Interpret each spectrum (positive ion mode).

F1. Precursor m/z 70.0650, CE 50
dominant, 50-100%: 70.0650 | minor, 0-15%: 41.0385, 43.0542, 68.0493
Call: Ion formula C4H8N+; adduct and structure open. Estimated probability 0.99. Eluted at 16.9 min.
Assigned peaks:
  70.0650 precursor
  43.0542 C3H7+ loss of HCN
  41.0385 C3H5+ loss of CH3N

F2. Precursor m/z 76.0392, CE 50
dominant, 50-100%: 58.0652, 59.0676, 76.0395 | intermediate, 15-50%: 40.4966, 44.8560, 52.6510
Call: Best ion formula, uncertain: C2H6NO2+. Much of the strong signal is not assigned to this ion. Eluted at 16.9 min.

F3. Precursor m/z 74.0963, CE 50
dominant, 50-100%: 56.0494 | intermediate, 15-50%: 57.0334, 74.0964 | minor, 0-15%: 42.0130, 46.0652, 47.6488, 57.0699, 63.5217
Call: Best ion formula, uncertain: C4H12N+. The spectrum may be mixed. Eluted at 16.9 min.

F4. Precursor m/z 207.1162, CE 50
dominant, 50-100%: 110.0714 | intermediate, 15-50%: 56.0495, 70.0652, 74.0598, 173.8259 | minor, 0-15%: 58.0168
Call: Best ion formula, uncertain: C8H19N2O2S+. This ion alone may not settle the call. Eluted at 16.9 min.

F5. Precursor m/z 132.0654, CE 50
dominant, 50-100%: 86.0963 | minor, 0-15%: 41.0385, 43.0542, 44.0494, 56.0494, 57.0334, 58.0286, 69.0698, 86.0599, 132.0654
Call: Ion formula C5H10NO3+; adduct and structure open. Much of the strong signal is not assigned to this ion. The spectrum may be mixed. Eluted at 16.9 min.

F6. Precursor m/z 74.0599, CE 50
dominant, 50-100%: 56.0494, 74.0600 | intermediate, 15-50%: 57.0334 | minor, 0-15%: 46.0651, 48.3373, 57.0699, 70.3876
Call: Likely formula C3H7NO ([M+H]+, ion C3H8NO+). Estimated probability 0.89. Eluted at 16.9 min.
Ranked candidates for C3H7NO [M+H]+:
  Aminoacetone, CC(=O)CN (0.39)
  Propanamide, CCC(N)=O (0.09)
  2-aminoprop-2-en-1-ol, C=C(N)CO (0.03)
  not listed (0.49)
Assigned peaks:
  74.0600 precursor
  57.0334 C3H5O+ loss of NH3
  56.0494 C3H6N+ loss of H2O
  46.0651 C2H8N+ loss of CO

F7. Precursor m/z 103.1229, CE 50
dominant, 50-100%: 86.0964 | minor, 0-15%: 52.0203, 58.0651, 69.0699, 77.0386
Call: Likely Cadaverine, NCCCCCN (C5H14N2, [M+H]+). Class: Organonitrogen compounds. Estimated probability 0.75. Eluted at 16.9 min.
Ranked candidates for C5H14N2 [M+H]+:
  Cadaverine, NCCCCCN (0.75)
  not listed (0.25)
Assigned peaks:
  86.0964 C5H12N+ loss of NH3
  58.0651 C3H8N+ loss of C2H7N

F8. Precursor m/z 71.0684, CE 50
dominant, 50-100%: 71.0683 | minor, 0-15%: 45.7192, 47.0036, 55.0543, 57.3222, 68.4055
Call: Ion formula C4H8N+; adduct and structure open. The selected precursor is its M+1 isotope peak. Eluted at 16.9 min.

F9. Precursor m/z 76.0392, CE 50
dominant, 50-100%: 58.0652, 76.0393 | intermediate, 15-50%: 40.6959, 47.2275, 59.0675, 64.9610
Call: Best ion formula, uncertain: C2H6NO2+. Much of the strong signal is not assigned to this ion. Eluted at 17.0 min.

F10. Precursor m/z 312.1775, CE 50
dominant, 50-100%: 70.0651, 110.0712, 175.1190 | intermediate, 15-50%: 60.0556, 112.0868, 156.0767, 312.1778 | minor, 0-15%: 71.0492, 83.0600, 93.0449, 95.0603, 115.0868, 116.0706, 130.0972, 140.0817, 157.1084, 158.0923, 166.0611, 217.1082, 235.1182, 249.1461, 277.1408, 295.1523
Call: [M+H]+ of C12H21N7O3; a weak lead is arginylhistidine, N=C(N)NCCCC(N)C(=O)NC(Cc1cnc[nH]1)C(=O)O or something close to it. Class: Carboxylic acids and derivatives. Estimated probability 0.51. Eluted at 17.0 min.
Ranked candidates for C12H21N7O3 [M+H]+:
  arginylhistidine, N=C(N)NCCCC(N)C(=O)NC(Cc1cnc[nH]1)C(=O)O (0.32)
  histidylarginine, NC(N)=NCCCC(NC(=O)C(N)Cc1cnc[nH]1)C(=O)O (0.05)
  not listed (0.63)
Assigned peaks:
  312.1778 precursor
  277.1408 C12H17N6O2+ loss of H2O + NH3
  235.1182 C11H15N4O2+ loss of CH7N3O
  175.1190 C6H15N4O2+
  158.0923 C6H12N3O2+
  157.1084 C6H13N4O+
  156.0767 C6H10N3O2+
  140.0817 C6H10N3O+
  130.0972 C5H12N3O+
  116.0706 C5H10NO2+
  112.0868 C5H10N3+
  110.0712 C5H8N3+
  95.0603 C5H7N2+
  83.0600 C4H7N2+
  70.0651 C4H8N+

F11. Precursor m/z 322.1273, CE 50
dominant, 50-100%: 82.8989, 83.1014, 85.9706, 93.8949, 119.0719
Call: Ion formula C12H21KN5O3+; adduct and structure open. This ion alone may not settle the call. Much of the strong signal is not assigned to this ion. Eluted at 17.0 min.

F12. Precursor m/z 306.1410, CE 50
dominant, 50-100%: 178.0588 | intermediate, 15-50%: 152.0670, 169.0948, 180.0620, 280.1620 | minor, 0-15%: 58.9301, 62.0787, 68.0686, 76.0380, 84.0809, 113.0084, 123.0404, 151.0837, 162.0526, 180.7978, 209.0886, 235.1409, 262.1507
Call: By mass alone: 84.0809 C5H10N+. The spectrum may be mixed. Eluted at 17.0 min.

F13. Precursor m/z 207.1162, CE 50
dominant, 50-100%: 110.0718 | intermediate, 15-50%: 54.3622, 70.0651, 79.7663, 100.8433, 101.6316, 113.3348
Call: Best ion formula, uncertain: C8H19N2O2S+. This ion alone may not settle the call. Much of the strong signal is not assigned to this ion. Eluted at 17.0 min.

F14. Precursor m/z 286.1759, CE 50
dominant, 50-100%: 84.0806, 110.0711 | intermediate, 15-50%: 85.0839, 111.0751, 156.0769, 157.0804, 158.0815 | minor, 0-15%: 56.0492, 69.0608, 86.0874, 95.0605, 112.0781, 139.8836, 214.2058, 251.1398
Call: By mass alone: 158.0815 C7H12NO3+, 156.0769 C6H10N3O2+, 110.0711 C5H8N3+, 95.0605 C5H7N2+, 84.0806 C5H10N+, 56.0492 C3H6N+. Formula candidates: C13H24N3O4+ 0.39. Eluted at 17.0 min.

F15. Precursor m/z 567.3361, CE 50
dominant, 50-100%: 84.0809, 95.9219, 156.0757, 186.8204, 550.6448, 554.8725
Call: Best ion formula, uncertain: C24H43N10O6+. This ion alone may not settle the call. Much of the strong signal is not assigned to this ion. Eluted at 17.0 min.

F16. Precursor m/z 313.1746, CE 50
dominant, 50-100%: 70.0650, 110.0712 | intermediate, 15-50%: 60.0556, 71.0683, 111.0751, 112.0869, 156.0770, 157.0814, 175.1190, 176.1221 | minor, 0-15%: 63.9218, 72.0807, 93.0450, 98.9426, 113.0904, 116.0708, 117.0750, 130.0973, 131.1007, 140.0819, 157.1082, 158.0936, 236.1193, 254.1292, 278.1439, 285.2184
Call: By mass alone: 140.0819 C6H10N3O+, 112.0869 C5H10N3+, 110.0712 C5H8N3+, 70.0650 C4H8N+. The spectrum may be mixed. Eluted at 17.0 min.

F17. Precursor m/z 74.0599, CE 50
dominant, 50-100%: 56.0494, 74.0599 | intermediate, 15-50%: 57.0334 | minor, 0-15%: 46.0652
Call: Likely formula C3H7NO ([M+H]+, ion C3H8NO+). Estimated probability 0.89. Eluted at 17.0 min.
Ranked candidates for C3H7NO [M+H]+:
  Aminoacetone, CC(=O)CN (0.39)
  Propanamide, CCC(N)=O (0.09)
  2-aminoprop-2-en-1-ol, C=C(N)CO (0.03)
  not listed (0.49)
Assigned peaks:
  74.0599 precursor
  57.0334 C3H5O+ loss of NH3
  56.0494 C3H6N+ loss of H2O
  46.0652 C2H8N+ loss of CO

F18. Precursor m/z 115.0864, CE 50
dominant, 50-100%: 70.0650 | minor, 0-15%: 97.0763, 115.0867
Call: Ion formula C5H11N2O+; adduct and structure open. Class: Carboxylic acids and derivatives. Estimated probability 1.00. Eluted at 17.0 min.
Ranked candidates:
  Ornithine, NCCCC(N)C(=O)O as [M+H-H2O]+ (0.30)
  prolinamide, NC(=O)C1CCCN1 as [M+H]+ (0.08)
  3-aminopiperidin-2-one, NC1CCCNC1=O as [M+H]+ (0.04)
  not listed (0.58)
Assigned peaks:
  115.0867 precursor
  70.0650 C4H8N+ loss of CH3NO

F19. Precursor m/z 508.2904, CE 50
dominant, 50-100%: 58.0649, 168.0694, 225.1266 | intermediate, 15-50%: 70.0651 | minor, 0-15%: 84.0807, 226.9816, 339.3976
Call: By mass alone: 84.0807 C5H10N+, 70.0651 C4H8N+, 58.0649 C3H8N+. Eluted at 17.0 min.

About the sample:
Instrument: Thermo Orbitrap Exploris 240
Run type: pooled QC
Sample metadata: material: Bacterial cells
Project: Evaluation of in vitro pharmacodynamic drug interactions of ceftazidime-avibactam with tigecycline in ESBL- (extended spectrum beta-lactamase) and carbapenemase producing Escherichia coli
